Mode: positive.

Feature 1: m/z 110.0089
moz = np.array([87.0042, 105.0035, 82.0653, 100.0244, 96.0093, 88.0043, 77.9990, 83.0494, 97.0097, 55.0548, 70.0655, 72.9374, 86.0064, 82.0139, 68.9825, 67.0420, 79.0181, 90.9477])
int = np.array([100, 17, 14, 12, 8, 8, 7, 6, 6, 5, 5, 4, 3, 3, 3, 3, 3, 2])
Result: Likely magnesium adduct ion: MgC3H4NO2+. Confidence 0.94. Retention 7 s.

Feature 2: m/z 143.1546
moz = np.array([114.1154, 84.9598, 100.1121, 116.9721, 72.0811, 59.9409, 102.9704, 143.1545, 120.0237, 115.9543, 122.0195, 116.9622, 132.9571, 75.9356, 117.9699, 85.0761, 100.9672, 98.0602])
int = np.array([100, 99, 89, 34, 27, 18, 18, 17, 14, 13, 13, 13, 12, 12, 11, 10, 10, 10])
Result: Best ion formula, uncertain: C8H19N2+. A better scan would help confirm this. Some main peaks are unassigned, so the spectrum may be mixed. Retention 13 s.

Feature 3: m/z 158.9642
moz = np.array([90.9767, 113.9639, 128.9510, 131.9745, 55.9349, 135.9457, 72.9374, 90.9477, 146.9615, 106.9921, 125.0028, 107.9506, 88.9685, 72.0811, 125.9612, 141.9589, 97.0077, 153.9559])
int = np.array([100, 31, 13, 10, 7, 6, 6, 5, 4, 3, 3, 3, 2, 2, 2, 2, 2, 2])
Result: Likely inorganic or metal-containing ion. Confidence 0.80. Retention 14 s.

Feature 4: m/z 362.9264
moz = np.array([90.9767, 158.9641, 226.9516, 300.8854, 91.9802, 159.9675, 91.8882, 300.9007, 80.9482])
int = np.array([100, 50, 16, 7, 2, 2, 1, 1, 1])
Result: Likely salt cluster ion: C5H5O10Na6+. Confidence 0.94. Retention 14 s.

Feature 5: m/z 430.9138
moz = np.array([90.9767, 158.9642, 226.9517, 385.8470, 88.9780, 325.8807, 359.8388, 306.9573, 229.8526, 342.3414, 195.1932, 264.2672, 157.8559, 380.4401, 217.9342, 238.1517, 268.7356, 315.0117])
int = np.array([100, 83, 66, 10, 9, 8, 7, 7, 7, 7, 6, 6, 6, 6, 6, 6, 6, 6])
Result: Likely salt cluster ion: C6H6O12Na7+. Confidence 0.84. Retention 14 s.

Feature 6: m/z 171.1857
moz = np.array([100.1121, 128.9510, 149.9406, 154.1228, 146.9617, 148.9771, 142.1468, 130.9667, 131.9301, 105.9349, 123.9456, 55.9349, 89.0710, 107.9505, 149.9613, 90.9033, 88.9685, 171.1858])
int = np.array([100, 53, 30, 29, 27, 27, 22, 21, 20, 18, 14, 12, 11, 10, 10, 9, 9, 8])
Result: Likely formula C10H22N2 ([M+H]+, ion C10H23N2+). Some main peaks are unassigned, so the spectrum may be mixed. Retention 15 s.

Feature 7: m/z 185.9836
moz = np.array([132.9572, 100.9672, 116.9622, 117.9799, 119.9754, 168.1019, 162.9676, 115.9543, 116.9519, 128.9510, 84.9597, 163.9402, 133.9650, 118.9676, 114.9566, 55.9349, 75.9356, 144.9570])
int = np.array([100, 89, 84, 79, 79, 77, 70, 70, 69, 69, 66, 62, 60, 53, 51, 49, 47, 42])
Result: Likely inorganic or metal-containing ion. Confidence 0.80. Retention 15 s.

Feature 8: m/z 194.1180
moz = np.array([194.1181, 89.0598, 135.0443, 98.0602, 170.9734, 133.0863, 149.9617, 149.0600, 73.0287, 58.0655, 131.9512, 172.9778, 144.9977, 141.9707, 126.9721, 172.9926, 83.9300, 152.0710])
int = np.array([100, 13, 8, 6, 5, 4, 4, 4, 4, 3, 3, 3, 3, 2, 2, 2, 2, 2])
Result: Likely formula C11H15NO2 ([M+H]+, ion C11H16NO2+). Confidence 0.83. Retention 16 s.
Fragment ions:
- 194.1181 precursor
- 152.0710 C8H10NO2+ (loss of C3H6)
- 149.0600 C9H9O2+ (loss of C2H7N)
- 135.0443 C8H7O2+ (loss of C3H9N)
- 98.0602 C5H8NO+ (loss of C6H8O)
- 73.0287 C3H5O2+
- 58.0655 C3H8N+

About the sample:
Organism or sample type: Mus musculus
Instrument: Q Exactive
Preparation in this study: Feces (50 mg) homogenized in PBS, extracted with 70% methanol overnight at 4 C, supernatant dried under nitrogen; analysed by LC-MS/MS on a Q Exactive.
Sample: material: feces
Dataset: Mono-Colonized GF Reporter Mice
MassIVE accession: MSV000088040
